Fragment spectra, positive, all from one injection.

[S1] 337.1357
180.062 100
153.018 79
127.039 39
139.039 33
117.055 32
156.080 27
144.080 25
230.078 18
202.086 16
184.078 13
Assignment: Low-mass fragments fit 156.080 C11H10N+, 144.080 C10H10N+, 139.039 C7H7O3+, 117.055 C5H9O3+. No formula scored well. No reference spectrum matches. tR 66 s.

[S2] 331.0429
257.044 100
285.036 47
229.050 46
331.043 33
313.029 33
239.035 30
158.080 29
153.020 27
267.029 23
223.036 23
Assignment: Mass differences fit CH2O2 to 285.036, C2H2O3 to 257.044. No formula scored well. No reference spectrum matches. tR 74 s.

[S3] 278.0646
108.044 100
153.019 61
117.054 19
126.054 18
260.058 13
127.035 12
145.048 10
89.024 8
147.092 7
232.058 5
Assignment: Low-mass fragments fit 117.054 C5H9O3+, 108.044 C6H6NO+, 89.024 C3H5O3+. Ranked ion formulas (unconfirmed): C11H13NNaO6+ (score 0.12, explains 68%). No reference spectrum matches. tR 94 s.

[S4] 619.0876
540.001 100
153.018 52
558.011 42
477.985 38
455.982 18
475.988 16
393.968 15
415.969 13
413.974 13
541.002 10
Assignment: Reads as inorganic or metal-containing ion. (p = 0.80). tR 102 s.

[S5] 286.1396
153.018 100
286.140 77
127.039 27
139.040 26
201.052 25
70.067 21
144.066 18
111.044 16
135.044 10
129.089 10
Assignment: Low-mass fragments fit 144.066 C6H10NO3+, 139.040 C7H7O3+, 111.044 C6H7O2+. Ranked ion formulas (unconfirmed): C12H20N3O5+ (score 0.23, explains 76%). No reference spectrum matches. tR 34 s.

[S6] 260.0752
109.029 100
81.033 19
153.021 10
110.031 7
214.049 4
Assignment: Low-mass fragments fit 109.029 C6H5O2+. Ranked ion formulas (unconfirmed): C14H14NO2S+ (score 0.08, explains 79%). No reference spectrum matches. tR 74 s.

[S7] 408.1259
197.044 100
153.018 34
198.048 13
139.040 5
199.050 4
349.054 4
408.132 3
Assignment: Assigned ions: 197.044 C9H9O5+, 153.018 C7H5O4+. C19H22NO9+; most likely C19H22NO9 as [M]+. No structure assigned. Likely class: Depsides and depsidones. (p = 0.84). tR 56 s.
Candidates for C19H22NO9 [M]+, with the chance of each: C[N+](C)(C)CCOC(=O)c1cc(O)c(O)c(OC(=O)c2cc(O)c(O)c(O)c2)c1 (in silico) (0.12) | C[N+](C)(C)CCOC(=O)c1cc(O)c(OC(=O)c2cc(O)c(O)c(O)c2)c(O)c1 (in silico) (0.06) | other (0.82)

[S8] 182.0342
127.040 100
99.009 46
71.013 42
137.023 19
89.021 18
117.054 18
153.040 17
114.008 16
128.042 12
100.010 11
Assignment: Low-mass fragments fit 117.054 C5H9O3+, 71.013 C3H3O2+. No formula scored well. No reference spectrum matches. tR 40 s.

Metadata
Source given for the study: food metagenome
Mass spectrometer: maXis
Preparation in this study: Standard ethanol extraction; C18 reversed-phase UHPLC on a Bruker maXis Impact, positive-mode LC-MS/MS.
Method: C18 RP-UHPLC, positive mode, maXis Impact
Material: sumac
Extract: ethanol
Data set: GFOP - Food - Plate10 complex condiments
